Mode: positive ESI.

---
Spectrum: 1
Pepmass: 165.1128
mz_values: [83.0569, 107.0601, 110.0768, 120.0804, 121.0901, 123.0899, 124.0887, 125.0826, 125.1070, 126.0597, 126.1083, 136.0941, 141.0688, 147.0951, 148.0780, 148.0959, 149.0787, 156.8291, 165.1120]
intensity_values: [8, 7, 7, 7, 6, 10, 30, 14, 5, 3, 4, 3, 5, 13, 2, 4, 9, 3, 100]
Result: The ion is C8H13N4+. A better scan would help confirm this. Elutes at 10.0 min.

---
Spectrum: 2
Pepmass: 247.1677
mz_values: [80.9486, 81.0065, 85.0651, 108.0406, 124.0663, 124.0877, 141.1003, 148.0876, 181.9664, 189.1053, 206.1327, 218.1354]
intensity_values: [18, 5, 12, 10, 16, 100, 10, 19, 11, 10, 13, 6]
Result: Tentative composition C12H19N6+. A better scan would help confirm this. Elutes at 9.8 min.

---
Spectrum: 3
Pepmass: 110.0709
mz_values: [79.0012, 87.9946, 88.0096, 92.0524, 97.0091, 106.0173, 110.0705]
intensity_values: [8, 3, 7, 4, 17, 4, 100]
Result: The ion is C5H8N3+. A better scan would help confirm this. Elutes at 9.6 min.

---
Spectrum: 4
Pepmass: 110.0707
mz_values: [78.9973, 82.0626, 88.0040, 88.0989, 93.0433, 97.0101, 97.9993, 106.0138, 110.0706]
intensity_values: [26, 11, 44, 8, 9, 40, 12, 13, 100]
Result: C5H8N3+; most likely C5H7N3 as [M+H]+. No structure assigned. Elutes at 9.7 min.

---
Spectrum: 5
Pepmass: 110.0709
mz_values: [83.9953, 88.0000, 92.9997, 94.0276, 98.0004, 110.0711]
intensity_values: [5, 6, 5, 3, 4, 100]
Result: The ion is C5H8N3+. A better scan would help confirm this. Elutes at 9.9 min.

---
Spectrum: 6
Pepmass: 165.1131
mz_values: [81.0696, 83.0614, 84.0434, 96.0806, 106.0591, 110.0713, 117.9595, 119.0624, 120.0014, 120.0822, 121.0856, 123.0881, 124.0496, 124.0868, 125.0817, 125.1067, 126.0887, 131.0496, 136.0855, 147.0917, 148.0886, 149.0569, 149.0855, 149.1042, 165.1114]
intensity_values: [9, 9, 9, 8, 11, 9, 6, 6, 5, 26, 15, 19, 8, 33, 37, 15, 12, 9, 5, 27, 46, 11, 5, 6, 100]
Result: The ion is C8H13N4+. A better scan would help confirm this. Elutes at 10.0 min.

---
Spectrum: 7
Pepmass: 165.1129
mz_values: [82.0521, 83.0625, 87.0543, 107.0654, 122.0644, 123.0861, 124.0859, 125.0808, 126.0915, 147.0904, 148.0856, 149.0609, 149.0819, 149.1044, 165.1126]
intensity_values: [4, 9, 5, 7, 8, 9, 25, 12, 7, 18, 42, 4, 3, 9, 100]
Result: The ion is C8H13N4+. A better scan would help confirm this. Elutes at 10.0 min.
Peaks:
124.0859: C6H10N3+
125.0808: C5H9N4+
148.0856: C8H10N3+
149.0819: C7H9N4+
165.1126: C8H13N4+ precursor

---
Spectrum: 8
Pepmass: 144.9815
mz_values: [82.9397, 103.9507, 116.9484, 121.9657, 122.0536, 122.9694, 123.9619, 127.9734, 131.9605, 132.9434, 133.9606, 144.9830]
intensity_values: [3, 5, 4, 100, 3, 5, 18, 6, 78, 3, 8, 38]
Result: Likely inorganic or metal-containing ion. Elutes at 9.8 min.

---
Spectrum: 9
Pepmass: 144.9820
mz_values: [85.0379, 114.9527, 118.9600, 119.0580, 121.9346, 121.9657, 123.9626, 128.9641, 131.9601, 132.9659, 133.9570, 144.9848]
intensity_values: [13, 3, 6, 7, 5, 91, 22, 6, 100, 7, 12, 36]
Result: Likely inorganic or metal-containing ion. Elutes at 9.8 min.

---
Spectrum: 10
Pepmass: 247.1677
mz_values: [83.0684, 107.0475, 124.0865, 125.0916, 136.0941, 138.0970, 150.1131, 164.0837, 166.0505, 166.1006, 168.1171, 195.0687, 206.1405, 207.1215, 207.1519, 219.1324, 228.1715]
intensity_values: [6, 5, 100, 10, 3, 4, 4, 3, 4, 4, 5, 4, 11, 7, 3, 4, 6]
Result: The ion is C12H19N6+. A better scan would help confirm this. Elutes at 10.0 min.
Peaks:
124.0865: C6H10N3+
206.1405: C10H16N5+

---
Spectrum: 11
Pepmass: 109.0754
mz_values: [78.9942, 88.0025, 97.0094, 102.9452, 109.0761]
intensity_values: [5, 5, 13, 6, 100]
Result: Tentative composition C6H9N2+. Elutes at 9.8 min.

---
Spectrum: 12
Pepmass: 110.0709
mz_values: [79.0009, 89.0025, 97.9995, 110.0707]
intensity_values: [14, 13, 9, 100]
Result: C5H8N3+; most likely C5H7N3 as [M+H]+. No structure assigned. Elutes at 9.9 min.

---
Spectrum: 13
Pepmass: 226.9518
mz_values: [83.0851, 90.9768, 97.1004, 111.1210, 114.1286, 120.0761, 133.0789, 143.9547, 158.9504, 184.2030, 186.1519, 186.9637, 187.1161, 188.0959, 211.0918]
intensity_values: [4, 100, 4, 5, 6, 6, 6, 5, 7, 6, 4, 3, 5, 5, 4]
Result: Likely inorganic or metal-containing ion. Elutes at 9.9 min.

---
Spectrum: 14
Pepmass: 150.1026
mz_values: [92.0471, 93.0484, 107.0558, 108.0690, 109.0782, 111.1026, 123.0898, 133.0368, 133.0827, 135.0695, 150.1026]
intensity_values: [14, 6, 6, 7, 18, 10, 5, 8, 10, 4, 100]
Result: Tentative composition C8H12N3+. Elutes at 10.0 min.

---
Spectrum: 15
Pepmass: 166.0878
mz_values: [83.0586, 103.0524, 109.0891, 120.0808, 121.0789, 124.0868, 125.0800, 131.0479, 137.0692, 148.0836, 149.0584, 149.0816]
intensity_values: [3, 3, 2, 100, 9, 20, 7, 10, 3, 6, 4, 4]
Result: Likely Phenylalanine, NC(Cc1ccccc1)C(=O)O (C9H11NO2, [M+H]+). Likely class: Carboxylic acids and derivatives. Elutes at 9.9 min.
Peaks:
131.0479: C9H7O+
Possible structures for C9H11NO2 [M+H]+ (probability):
Phenylalanine, NC(Cc1ccccc1)C(=O)O (0.89)
none of these (0.11)

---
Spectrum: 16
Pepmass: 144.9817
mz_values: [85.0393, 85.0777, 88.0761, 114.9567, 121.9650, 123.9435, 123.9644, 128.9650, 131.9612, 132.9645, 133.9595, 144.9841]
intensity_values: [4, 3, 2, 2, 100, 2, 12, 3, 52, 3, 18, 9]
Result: Likely inorganic or metal-containing ion. Elutes at 9.9 min.

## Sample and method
Organism listed for the study: Homo sapiens
MS platform: maXis
Preparation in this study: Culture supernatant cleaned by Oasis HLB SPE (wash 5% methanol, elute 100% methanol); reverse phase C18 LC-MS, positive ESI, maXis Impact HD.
Run details: strain: Streptococcus salivarius SK126; material: culture supernatant; method: C18 reverse phase, positive ESI, maXis Impact HD; setting: aerobic; extract: SPE, 100% methanol elution; medium: reinforced clostridial medium
Title: HMP cultures full set
